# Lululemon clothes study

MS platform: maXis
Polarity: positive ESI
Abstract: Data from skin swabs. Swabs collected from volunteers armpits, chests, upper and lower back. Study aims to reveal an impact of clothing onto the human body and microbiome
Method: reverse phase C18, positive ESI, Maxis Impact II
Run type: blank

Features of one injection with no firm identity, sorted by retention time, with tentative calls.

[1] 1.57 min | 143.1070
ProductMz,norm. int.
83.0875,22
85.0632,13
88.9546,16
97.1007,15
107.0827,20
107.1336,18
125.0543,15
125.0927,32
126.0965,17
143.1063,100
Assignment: Likely formula C8H14O2 ([M+H]+, ion C8H15O2+).

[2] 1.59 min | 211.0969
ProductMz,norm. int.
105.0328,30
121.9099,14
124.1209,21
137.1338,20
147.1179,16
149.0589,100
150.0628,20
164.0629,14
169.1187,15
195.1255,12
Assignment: Composition C11H15O4+; not identified further. This scan alone may not settle the call.

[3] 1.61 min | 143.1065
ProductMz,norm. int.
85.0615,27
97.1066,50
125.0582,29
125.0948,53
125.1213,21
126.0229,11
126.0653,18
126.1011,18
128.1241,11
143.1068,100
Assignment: Likely formula C8H14O2 ([M+H]+, ion C8H15O2+).

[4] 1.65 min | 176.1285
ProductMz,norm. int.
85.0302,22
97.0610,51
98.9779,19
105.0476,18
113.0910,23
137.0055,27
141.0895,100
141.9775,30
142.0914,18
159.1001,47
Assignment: Composition C8H18NO3+; not identified further. This scan alone may not settle the call. Much of the strong signal is not assigned to this ion.

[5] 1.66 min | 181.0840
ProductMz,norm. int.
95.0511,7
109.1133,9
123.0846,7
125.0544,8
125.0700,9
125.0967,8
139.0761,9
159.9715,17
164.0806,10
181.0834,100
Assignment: Composition C8H14NaO3+; not identified further. Another ion of the same compound would help confirm this.

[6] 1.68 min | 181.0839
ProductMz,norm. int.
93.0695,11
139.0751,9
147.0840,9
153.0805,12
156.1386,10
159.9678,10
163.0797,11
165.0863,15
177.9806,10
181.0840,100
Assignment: Composition C8H14NaO3+; not identified further. Another ion of the same compound would help confirm this.

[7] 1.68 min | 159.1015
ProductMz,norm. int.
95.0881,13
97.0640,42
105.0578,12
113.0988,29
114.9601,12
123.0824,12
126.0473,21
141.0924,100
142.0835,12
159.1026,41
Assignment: Likely formula C8H14O3 ([M+H]+, ion C8H15O3+). This scan alone may not settle the call. Estimated probability 0.81.
Fragment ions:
  m/z 97.0640 C6H9O+ (C2H6O2 lost)
  m/z 123.0824 C8H11O+ (2 H2O lost)
  m/z 141.0924 C8H13O2+ (H2O lost)
  m/z 159.1026 precursor

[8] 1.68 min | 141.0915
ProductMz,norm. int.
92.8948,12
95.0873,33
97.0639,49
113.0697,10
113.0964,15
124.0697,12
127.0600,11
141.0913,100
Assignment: Best ion formula, uncertain: C8H13O2+. Estimated probability 0.78.
Possible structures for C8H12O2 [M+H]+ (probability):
  8% 9-methyl-1,4-dioxaspiro[4.4]non-8-ene, CC1=CCCC12OCCO2
  4% 3,3-dimethyl-4-propan-2-ylideneoxetan-2-one, CC(C)=C1OC(=O)C1(C)C
  4% 4-ethyl-4-methylcyclopentane-1,3-dione, CCC1(C)CC(=O)CC1=O
  84% other
Fragment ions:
  m/z 95.0873 C7H11+ (CH2O2 lost)
  m/z 97.0639 C6H9O+ (C2H4O lost)
  m/z 113.0964 C7H13O+ (CO lost)
  m/z 141.0913 precursor

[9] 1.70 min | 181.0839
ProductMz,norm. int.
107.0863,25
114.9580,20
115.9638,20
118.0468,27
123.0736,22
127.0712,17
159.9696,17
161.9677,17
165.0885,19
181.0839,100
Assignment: Best ion formula, uncertain: C8H14NaO3+. Another ion of the same compound would help confirm this.

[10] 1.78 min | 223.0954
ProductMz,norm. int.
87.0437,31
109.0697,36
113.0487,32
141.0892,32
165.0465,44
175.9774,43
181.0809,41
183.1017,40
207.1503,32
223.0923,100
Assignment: Best ion formula, uncertain: C10H16NaO4+. Another ion of the same compound would help confirm this. Much of the strong signal is not assigned to this ion.

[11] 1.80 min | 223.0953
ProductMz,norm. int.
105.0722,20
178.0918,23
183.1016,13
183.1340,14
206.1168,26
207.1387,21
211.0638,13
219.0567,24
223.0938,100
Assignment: Best ion formula, uncertain: C10H16NaO4+. Another ion of the same compound would help confirm this.

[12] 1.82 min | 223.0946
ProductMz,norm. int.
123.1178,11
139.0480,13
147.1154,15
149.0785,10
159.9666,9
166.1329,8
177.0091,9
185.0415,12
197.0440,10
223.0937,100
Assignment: Best ion formula, uncertain: C10H16NaO4+. This scan alone may not settle the call.

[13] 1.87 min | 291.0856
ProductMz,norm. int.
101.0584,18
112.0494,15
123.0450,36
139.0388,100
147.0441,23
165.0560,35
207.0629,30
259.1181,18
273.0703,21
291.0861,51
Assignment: Likely formula C15H14O6 ([M+H]+, ion C15H15O6+). Likely class: Flavonoids. Estimated probability 0.74.
Possible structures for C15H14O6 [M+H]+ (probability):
  24% epicatechin, Oc1cc(O)c2c(c1)OC(c1ccc(O)c(O)c1)C(O)C2
  9% 2-(2,3-dihydroxyphenyl)-3,4-dihydro-2H-chromene-3,5,7-triol, Oc1cc(O)c2c(c1)OC(c1cccc(O)c1O)C(O)C2
  5% 3`,4,4`,5,7-Pentahydroxyflavan, Oc1cc(O)c2c(c1)OC(c1ccc(O)c(O)c1)CC2O
  62% other
Fragment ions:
  m/z 101.0584 C5H9O2+
  m/z 123.0450 C7H7O2+
  m/z 139.0388 C7H7O3+
  m/z 147.0441 C9H7O2+
  m/z 165.0560 C9H9O3+
  m/z 207.0629 C11H11O4+ (C4H4O2 lost)
  m/z 291.0861 precursor

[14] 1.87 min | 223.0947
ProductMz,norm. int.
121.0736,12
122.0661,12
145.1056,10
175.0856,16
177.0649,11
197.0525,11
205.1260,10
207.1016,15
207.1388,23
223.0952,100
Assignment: Best ion formula, uncertain: C10H16NaO4+. This scan alone may not settle the call.

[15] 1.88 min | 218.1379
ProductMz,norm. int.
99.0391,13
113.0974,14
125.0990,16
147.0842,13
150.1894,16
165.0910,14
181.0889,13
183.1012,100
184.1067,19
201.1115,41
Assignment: Best ion formula, uncertain: C10H20NO4+. Estimated probability 0.90.
Fragment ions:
  m/z 113.0974 C7H13O+
  m/z 165.0910 C10H13O2+ (2 H2O + NH3 lost)
  m/z 183.1012 C10H15O3+ (H2O + NH3 lost)
  m/z 201.1115 C10H17O4+ (NH3 lost)

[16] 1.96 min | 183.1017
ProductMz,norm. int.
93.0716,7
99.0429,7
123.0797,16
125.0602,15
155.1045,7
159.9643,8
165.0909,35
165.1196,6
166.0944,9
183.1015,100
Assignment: Likely formula C10H14O3 ([M+H]+, ion C10H15O3+). This scan alone may not settle the call. Estimated probability 0.81.
Fragment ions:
  m/z 93.0716 C7H9+ (C3H6O3 lost)
  m/z 99.0429 C5H7O2+ (C5H8O lost)
  m/z 123.0797 C8H11O+ (C2H4O2 lost)
  m/z 125.0602 C7H9O2+ (C3H6O lost)
  m/z 165.0909 C10H13O2+ (H2O lost)
  m/z 183.1015 precursor

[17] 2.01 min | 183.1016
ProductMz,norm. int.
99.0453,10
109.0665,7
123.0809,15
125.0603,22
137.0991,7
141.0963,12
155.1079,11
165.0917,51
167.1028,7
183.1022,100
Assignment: Likely formula C10H14O3 ([M+H]+, ion C10H15O3+). Estimated probability 0.76.
Fragment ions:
  m/z 99.0453 C5H7O2+ (C5H8O lost)
  m/z 109.0665 C7H9O+ (C3H6O2 lost)
  m/z 123.0809 C8H11O+ (C2H4O2 lost)
  m/z 125.0603 C7H9O2+ (C3H6O lost)
  m/z 155.1079 C9H15O2+ (CO lost)
  m/z 165.0917 C10H13O2+ (H2O lost)
  m/z 183.1022 precursor

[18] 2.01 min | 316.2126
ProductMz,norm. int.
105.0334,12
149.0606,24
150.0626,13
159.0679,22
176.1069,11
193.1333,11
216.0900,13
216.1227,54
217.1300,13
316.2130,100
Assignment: Best ion formula, uncertain: C16H30NO5+. This scan alone may not settle the call.

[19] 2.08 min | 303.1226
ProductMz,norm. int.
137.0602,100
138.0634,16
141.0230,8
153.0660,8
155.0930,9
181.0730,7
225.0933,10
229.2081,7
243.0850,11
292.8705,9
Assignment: Likely formula C17H18O5 ([M+H]+, ion C17H19O5+). Estimated probability 0.72.
Fragment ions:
  m/z 137.0602 C8H9O2+
  m/z 225.0933 C15H13O2+ (C2H6O3 lost)

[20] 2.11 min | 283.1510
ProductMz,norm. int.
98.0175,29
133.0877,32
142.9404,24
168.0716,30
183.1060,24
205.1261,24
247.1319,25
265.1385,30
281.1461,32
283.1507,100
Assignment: Best ion formula, uncertain: C15H23O5+. This scan alone may not settle the call. Much of the strong signal is not assigned to this ion.

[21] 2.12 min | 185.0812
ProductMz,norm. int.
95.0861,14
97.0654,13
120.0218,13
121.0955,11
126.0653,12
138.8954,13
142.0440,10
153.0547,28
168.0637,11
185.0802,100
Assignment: Likely formula C9H12O4 ([M+H]+, ion C9H13O4+).

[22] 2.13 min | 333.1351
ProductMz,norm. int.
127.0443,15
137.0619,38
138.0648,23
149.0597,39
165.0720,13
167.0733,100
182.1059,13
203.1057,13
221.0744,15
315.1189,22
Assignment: Best ion formula, uncertain: C18H21O6+. This scan alone may not settle the call. Much of the strong signal is not assigned to this ion.

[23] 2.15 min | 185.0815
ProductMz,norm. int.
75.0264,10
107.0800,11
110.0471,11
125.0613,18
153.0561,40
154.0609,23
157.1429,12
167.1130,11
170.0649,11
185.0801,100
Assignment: Likely formula C9H12O4 ([M+H]+, ion C9H13O4+).

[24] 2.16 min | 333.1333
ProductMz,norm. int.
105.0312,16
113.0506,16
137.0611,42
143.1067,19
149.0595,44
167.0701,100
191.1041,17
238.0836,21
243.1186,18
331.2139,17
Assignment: Best ion formula, uncertain: C18H21O6+. This scan alone may not settle the call. Estimated probability 0.79.
Fragment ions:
  m/z 137.0611 C8H9O2+
  m/z 143.1067 C8H15O2+
  m/z 149.0595 C9H9O2+
  m/z 167.0701 C9H11O3+

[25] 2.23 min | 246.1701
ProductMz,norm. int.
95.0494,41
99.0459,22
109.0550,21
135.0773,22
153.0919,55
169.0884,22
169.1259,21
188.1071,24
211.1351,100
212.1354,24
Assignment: Best ion formula, uncertain: C12H24NO4+. Much of the strong signal is not assigned to this ion.

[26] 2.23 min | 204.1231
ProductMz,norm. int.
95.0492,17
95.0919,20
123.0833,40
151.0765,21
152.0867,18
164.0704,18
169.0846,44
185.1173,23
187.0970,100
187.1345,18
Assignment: Best ion formula, uncertain: C9H18NO4+. Estimated probability 0.74.
Fragment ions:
  m/z 95.0492 C6H7O+
  m/z 151.0765 C9H11O2+ (2 H2O + NH3 lost)
  m/z 169.0846 C9H13O3+ (H2O + NH3 lost)
  m/z 187.0970 C9H15O4+ (NH3 lost)

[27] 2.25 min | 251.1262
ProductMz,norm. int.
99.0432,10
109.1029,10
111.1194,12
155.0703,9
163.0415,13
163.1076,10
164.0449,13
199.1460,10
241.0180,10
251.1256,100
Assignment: Best ion formula, uncertain: C12H20NaO4+. This scan alone may not settle the call.

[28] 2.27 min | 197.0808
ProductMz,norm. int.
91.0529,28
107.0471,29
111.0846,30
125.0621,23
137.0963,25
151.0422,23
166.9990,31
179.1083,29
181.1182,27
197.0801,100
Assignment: Composition C10H13O4+; not identified further. This scan alone may not settle the call. Much of the strong signal is not assigned to this ion.

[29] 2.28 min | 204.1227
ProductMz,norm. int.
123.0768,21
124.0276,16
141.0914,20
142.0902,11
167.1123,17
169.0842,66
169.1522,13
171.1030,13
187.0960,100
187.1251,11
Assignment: Best ion formula, uncertain: C9H18NO4+. Estimated probability 0.77.
Fragment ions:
  m/z 141.0914 C8H13O2+ (CH5NO2 lost)
  m/z 169.0842 C9H13O3+ (H2O + NH3 lost)
  m/z 187.0960 C9H15O4+ (NH3 lost)

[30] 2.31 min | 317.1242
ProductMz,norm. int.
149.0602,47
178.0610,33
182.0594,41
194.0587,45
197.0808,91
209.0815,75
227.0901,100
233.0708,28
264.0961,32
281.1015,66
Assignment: Best ion formula, uncertain: C14H21O8+. This scan alone may not settle the call. Estimated probability 0.81.
Fragment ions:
  m/z 149.0602 C9H9O2+
  m/z 197.0808 C10H13O4+
  m/z 209.0815 C11H13O4+
  m/z 227.0901 C11H15O5+ (C3H6O3 lost)
  m/z 281.1015 C14H17O6+ (2 H2O lost)

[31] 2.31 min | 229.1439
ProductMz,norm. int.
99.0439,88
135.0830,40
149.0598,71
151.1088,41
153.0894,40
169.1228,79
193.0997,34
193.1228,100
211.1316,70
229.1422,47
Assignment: Best ion formula, uncertain: C12H21O4+. Estimated probability 0.85.
Fragment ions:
  m/z 99.0439 C5H7O2+
  m/z 149.0598 C9H9O2+ (C3H12O2 lost)
  m/z 153.0894 C9H13O2+ (C3H8O2 lost)
  m/z 169.1228 C10H17O2+ (C2H4O2 lost)
  m/z 193.1228 C12H17O2+ (2 H2O lost)
  m/z 211.1316 C12H19O3+ (H2O lost)
  m/z 229.1422 precursor

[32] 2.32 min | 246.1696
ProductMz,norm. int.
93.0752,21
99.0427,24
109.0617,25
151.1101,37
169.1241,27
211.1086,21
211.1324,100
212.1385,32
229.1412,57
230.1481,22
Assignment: Best ion formula, uncertain: C12H24NO4+.

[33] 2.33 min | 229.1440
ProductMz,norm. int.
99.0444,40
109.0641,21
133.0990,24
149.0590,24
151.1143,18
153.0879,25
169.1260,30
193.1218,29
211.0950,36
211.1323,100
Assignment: Best ion formula, uncertain: C12H21O4+. Much of the strong signal is not assigned to this ion.

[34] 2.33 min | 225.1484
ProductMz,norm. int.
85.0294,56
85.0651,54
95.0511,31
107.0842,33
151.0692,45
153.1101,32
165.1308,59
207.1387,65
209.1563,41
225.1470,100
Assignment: Best ion formula, uncertain: C13H21O3+.
